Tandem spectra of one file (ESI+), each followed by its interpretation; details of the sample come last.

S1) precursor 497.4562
strong (>30%): 147.065 [C6H11O4+] 129.055 [C6H9O3+] 111.044 [C6H7O2+] 101.060 [C5H9O2+] 85.102 [C6H13+] 71.086 [C5H11+] 59.061 57.071 [C4H9+]
medium (5-30%): 449.162 311.259 [C19H35O3+] 297.243 [C18H33O3+] 273.184 184.073 131.086 [C10H11+] 121.102 [C9H13+] 107.086 [C8H11+] 105.070 [C8H9+] 104.107 99.118 [C7H15+] 99.081 [C6H11O+] 95.086 [C7H11+] 93.070 [C7H9+] 88.113 85.065 [C5H9O+] 83.050 [C5H7O+] 81.070 [C6H9+] 74.097 73.066 [C4H9O+]
Ion formula C31H61O4+; adduct and structure open. Class: Fatty Acyls. RT 1.3 min.

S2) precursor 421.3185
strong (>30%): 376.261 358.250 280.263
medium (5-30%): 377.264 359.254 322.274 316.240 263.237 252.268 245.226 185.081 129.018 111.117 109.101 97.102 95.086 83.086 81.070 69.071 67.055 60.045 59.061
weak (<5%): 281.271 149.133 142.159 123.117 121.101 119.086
Neutral losses: C2H7N to 376.261. By mass alone: 111.117 C8H15+, 109.101 C8H13+, 97.102 C7H13+, 95.086 C7H11+, 83.086 C6H11+, 81.070 C6H9+, 69.071 C5H9+, 67.055 C5H7+, 60.045 C2H6NO+, 59.061 C2H7N2+. Formula: undetermined. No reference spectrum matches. RT 1.3 min.

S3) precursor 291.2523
strong (>30%): 89.060 71.086 [C5H11+]
medium (5-30%): 151.096 [C6H15O4+] 133.086 85.102 [C6H13+] 57.071 [C4H9+]
weak (<5%): 126.128 107.071 [C4H11O3+] 90.064 73.065
[M+H]+ of C16H34O4; a weak lead is 2-[2-(2-decoxyethoxy)ethoxy]ethanol, CCCCCCCCCCOCCOCCOCCO or something close to it. Class: Organooxygen compounds. RT 1.3 min.
Candidates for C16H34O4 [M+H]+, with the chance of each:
- 2-[2-(2-decoxyethoxy)ethoxy]ethanol, CCCCCCCCCCOCCOCCOCCO 54%
- 2-[2-(2-decan-2-yloxyethoxy)ethoxy]ethanol, CCCCCCCCC(C)OCCOCCOCCO 4%
- something else 42%

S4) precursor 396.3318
strong (>30%): 379.305 [C20H43O6+ (NH3 lost)] 133.086 [C6H13O3+] 89.060 [C4H9O2+] 59.061
medium (5-30%): 380.309 239.149 [C10H23O6+] 229.217 177.112 [C8H17O4+] 119.086 [C9H11+] 85.102 [C6H13+] 73.065 [C4H9O+] 71.086 [C5H11+] 57.071 [C4H9+]
weak (<5%): 273.243 195.122 185.190 141.164 133.065 107.086 90.064 83.086 [C6H11+] 81.071 69.071
[M+NH4]+ of C20H42O6; a weak lead is 2-[2-[2-[2-(2-decoxyethoxy)ethoxy]ethoxy]ethoxy]ethanol, CCCCCCCCCCOCCOCCOCCOCCOCCO or something close to it. Class: Organooxygen compounds. RT 1.2 min.
Candidates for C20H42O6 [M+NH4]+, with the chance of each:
- 2-[2-[2-[2-(2-decoxyethoxy)ethoxy]ethoxy]ethoxy]ethanol, CCCCCCCCCCOCCOCCOCCOCCOCCO 51%
- CCCCC(C)CCCCOCCOCCOCCOCCOCCO 6%
- CCCCCCC(C)CCOCCOCCOCCOCCOCCO 5%
- CC(C)CCCCCCCOCCOCCOCCOCCOCCO 4%
- CCCCCC(C)CCCOCCOCCOCCOCCOCCO 4%
- something else 30%

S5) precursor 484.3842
strong (>30%): 467.358 [C24H51O8+ (NH3 lost)] 133.086 [C6H13O3+] 89.060 [C4H9O2+] 85.102 [C6H13+] 71.086 [C5H11+] 59.061
medium (5-30%): 484.385 [C24H54NO8+ (precursor)] 468.359 327.202 [C14H31O8+] 273.242 229.216 [C14H29O2+] 177.112 [C8H17O4+] 88.113 74.097 73.066 [C4H9O+] 57.071 [C4H9+]
weak (<5%): 185.190 147.065 129.055 [C6H9O3+] 119.086 117.091 [C6H13O2+] 111.045 102.128 101.060 [C5H9O2+] 99.117 [C7H15+] 95.086 87.045 [C4H7O2+] 83.086 [C6H11+]
[M+NH4]+ of C24H50O8; a weak lead is CCCCCCCCCCOCCOCCOCCOCCOCCOCCOCCO or something close to it. Class: Organooxygen compounds. RT 1.2 min.
Candidates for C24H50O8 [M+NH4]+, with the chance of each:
- CCCCCCCCCCOCCOCCOCCOCCOCCOCCOCCO 65%
- something else 35%

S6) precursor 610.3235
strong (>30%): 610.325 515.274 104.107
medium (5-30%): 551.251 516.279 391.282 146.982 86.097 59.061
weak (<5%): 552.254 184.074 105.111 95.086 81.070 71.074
Neutral losses: C3H9N to 551.251. By mass alone: 104.107 C5H14NO+, 86.097 C5H12N+, 59.061 C2H7N2+. Commonly read as 104.107 (choline), though other structures fit. Formula: undetermined. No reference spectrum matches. RT 1.3 min.

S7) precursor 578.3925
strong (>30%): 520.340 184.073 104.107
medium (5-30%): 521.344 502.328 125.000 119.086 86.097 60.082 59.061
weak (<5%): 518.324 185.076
By mass alone: 119.086 C9H11+, 104.107 C5H14NO+, 86.097 C5H12N+, 60.082 C3H10N+, 59.061 C2H7N2+. Commonly read as 104.107 (choline), though other structures fit. Formula: undetermined. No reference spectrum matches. RT 1.3 min.

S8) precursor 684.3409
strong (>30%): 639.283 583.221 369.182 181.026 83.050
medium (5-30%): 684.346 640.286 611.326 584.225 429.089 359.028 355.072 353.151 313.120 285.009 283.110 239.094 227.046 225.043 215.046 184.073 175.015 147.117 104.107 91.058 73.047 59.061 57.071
Neutral losses: C2H7N to 639.283. By mass alone: 147.117 C11H15+, 104.107 C5H14NO+, 59.061 C2H7N2+, 57.071 C4H9+. Formula: undetermined. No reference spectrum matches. RT 1.3 min.

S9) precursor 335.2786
strong (>30%): 195.123 [C8H19O5+] 133.086 89.060 85.102 [C6H13+] 71.086 [C5H11+]
medium (5-30%): 335.279 [C18H39O5+ (precursor)] 280.263 263.235 245.227 [C18H29+ (H10O5 lost)] 177.112 151.097 [C6H15O4+] 109.102 [C8H13+] 95.086 [C7H11+] 93.071 [C7H9+] 83.086 [C6H11+] 81.071 [C6H9+] 69.071 [C5H9+] 67.055 [C5H7+] 57.071 [C4H9+]
weak (<5%): 279.233 229.217 [C14H29O2+] 147.117 [C11H15+] 123.118 121.102 [C9H13+] 107.086 [C8H11+] 107.071 [C4H11O3+] 97.102 [C7H13+] 55.055 [C4H7+]
[M+H]+ of C18H38O5; a weak lead is 2-[2-[2-(2-decoxyethoxy)ethoxy]ethoxy]ethanol, CCCCCCCCCCOCCOCCOCCOCCO or something close to it. Class: Organooxygen compounds. RT 1.3 min.
Candidates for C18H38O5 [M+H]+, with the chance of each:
- 2-[2-[2-(2-decoxyethoxy)ethoxy]ethoxy]ethanol, CCCCCCCCCCOCCOCCOCCOCCO 65%
- something else 35%

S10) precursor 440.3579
strong (>30%): 423.331 [C22H47O7+ (NH3 lost)] 133.086 [C6H13O3+] 89.060 [C4H9O2+] 59.061
medium (5-30%): 440.359 [C22H50NO7+ (precursor)] 424.335 283.175 [C12H27O7+] 229.216 [C14H29O2+] 177.112 [C8H17O4+] 88.113 85.102 [C6H13+] 73.065 [C4H9O+] 71.086 [C5H11+] 57.071 [C4H9+]
weak (<5%): 405.264 273.243 221.138 141.164 129.055 127.076 119.086 117.092 102.128 87.045 83.086 74.097 69.071
[M+NH4]+ of C22H46O7; a weak lead is CCCCCCCCCCOCCOCCOCCOCCOCCOCCO or something close to it. Class: Organooxygen compounds. RT 1.2 min.
Candidates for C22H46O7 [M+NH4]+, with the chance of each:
- CCCCCCCCCCOCCOCCOCCOCCOCCOCCO 52%
- CCCCCCCC(C)COCCOCCOCCOCCOCCOCCO 3%
- something else 45%

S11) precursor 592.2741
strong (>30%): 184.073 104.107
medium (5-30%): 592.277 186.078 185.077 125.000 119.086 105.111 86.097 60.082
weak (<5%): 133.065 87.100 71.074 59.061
By mass alone: 119.086 C9H11+, 104.107 C5H14NO+, 86.097 C5H12N+, 60.082 C3H10N+. Commonly read as 104.107 (choline), though other structures fit. Formula: undetermined. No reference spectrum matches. RT 1.3 min.

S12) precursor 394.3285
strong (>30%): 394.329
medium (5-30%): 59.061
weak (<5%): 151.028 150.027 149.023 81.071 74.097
Ion formula C22H45NNaO3+; adduct and structure open. Another ion of the same compound would help confirm this. RT 1.3 min.

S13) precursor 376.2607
strong (>30%): 358.251 [C20H37ClNO2+ (H2O lost)] 280.263 [C18H34NO+ (C2H5ClO2 lost)]
medium (5-30%): 376.261 [C20H39ClNO3+ (precursor)] 359.254 322.274 [C20H36NO2+ (H3ClO lost)] 316.240 [C18H35ClNO+ (C2H4O2 lost)] 281.269 263.237 [C18H31O+] 252.268 [C17H34N+] 245.226 [C18H29+] 147.117 [C11H15+] 142.159 [C9H20N+] 133.101 [C10H13+] 123.117 [C9H15+] 121.101 [C9H13+] 119.086 [C9H11+] 111.117 [C8H15+] 109.102 [C8H13+] 107.086 [C8H11+] 97.102 [C7H13+] 95.086 [C7H11+] 93.070 [C7H9+] 83.086 [C6H11+] 81.070 [C6H9+] 69.071 [C5H9+] 67.055 [C5H7+] 60.045 [C2H6NO+]
weak (<5%): 161.132 [C12H17+]
Tentative composition C20H39ClNO3+. RT 1.3 min.

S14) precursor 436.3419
strong (>30%): 149.023 [C8H5O3+] 59.061
medium (5-30%): 167.034 [C8H7O4+] 163.015 125.000 86.097 74.097 71.086 [C5H11+] 57.071 [C4H9+]
weak (<5%): 377.208 279.160 [C16H23O4+] 184.074 150.027 113.133 109.102 95.086 88.113 81.071 71.074 60.065
Tentative composition C26H46NO4+. Class: Benzene and substituted derivatives. RT 1.2 min.

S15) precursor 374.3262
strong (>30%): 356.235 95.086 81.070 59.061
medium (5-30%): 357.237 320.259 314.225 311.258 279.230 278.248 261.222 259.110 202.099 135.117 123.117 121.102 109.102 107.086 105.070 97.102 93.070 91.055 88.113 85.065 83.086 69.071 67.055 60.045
By mass alone: 135.117 C10H15+, 123.117 C9H15+, 121.102 C9H13+, 109.102 C8H13+, 107.086 C8H11+, 105.070 C8H9+, 97.102 C7H13+, 95.086 C7H11+, 93.070 C7H9+, 91.055 C7H7+, 88.113 C5H14N+, 85.065 C5H9O+, 83.086 C6H11+, 81.070 C6H9+, 69.071 C5H9+, 67.055 C5H7+, 60.045 C2H6NO+, 59.061 C2H7N2+. Formula: undetermined. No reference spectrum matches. RT 1.2 min.

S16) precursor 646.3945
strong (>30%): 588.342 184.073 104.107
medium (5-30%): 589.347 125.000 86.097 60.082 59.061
By mass alone: 104.107 C5H14NO+, 86.097 C5H12N+, 60.082 C3H10N+, 59.061 C2H7N2+. Commonly read as 104.107 (choline), though other structures fit. Formula: undetermined. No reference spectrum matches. RT 1.3 min.

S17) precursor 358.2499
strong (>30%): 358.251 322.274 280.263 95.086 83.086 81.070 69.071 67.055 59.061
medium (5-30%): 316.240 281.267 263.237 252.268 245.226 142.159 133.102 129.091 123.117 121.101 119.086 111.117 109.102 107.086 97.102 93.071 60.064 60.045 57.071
Neutral losses: HCl to 322.274, C2H2O to 316.240. By mass alone: 142.159 C9H20N+, 133.102 C10H13+, 123.117 C9H15+, 121.101 C9H13+, 119.086 C9H11+, 111.117 C8H15+, 109.102 C8H13+, 107.086 C8H11+, 97.102 C7H13+, 95.086 C7H11+, 93.071 C7H9+, 83.086 C6H11+, 81.070 C6H9+, 69.071 C5H9+, 67.055 C5H7+, 60.045 C2H6NO+, 59.061 C2H7N2+, 57.071 C4H9+. Formula: undetermined. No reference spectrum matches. RT 1.3 min.

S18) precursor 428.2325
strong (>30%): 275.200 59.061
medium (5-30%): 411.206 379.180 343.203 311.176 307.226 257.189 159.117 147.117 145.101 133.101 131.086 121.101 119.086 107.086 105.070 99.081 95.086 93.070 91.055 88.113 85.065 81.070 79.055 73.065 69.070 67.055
Neutral losses: NH3 to 411.206. Ranked ion formulas (unconfirmed): C27H30N3O2+ (95% of fragment height); C19H34N5O4S+ (100% of fragment height). Top candidate: [M+H]+ of C27H29N3O2. Under C27H30N3O2+: assigned ions: 411.206 C27H27N2O2+, 379.180 C26H23N2O+, 311.176 C19H23N2O2+, 159.117 C12H15+, 147.117 C11H15+, 145.101 C11H13+, 133.101 C10H13+, 131.086 C10H11+, 121.101 C9H13+, 119.086 C9H11+, 107.086 C8H11+, 105.070 C8H9+, 99.081 C6H11O+, 95.086 C7H11+, 93.070 C7H9+, 91.055 C7H7+, 88.113 C5H14N+, 85.065 C5H9O+, 81.070 C6H9+, 79.055 C6H7+, 73.065 C4H9O+, 69.070 C5H9+, 67.055 C5H7+, 59.061 C2H7N2+. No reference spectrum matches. RT 1.3 min.

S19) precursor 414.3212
strong (>30%): 119.086 [C9H11+]
medium (5-30%): 337.237 [C20H33O4+ (C3H11NO lost)] 305.211 135.080 [C9H11O+] 107.086 [C8H11+] 95.086 [C7H11+] 93.070 [C7H9+] 88.113 74.097 59.061
weak (<5%): 369.265 306.214 163.112 137.060 133.101 133.065 131.086 129.055 121.101 121.065 109.102 [C8H13+] 105.070 97.065 91.055 [C7H7+] 81.071 [C6H9+] 79.055 69.071 67.055
C23H44NO5+; most likely C23H40O5 as [M+NH4]+. No structure assigned. This scan alone may not settle the call. RT 1.2 min.
Candidates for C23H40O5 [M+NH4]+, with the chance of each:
- CCCCCCC(C)(C)c1ccc(OCCOCCOCCOCCO)cc1 28%
- something else 72%

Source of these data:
Sample origin: Homo sapiens
Study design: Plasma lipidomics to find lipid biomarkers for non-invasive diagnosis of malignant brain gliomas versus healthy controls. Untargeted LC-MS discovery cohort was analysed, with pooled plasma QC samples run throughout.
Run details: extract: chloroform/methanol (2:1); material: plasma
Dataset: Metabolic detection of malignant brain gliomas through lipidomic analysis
Tags: Malignant brain gliomas, Lipidomics
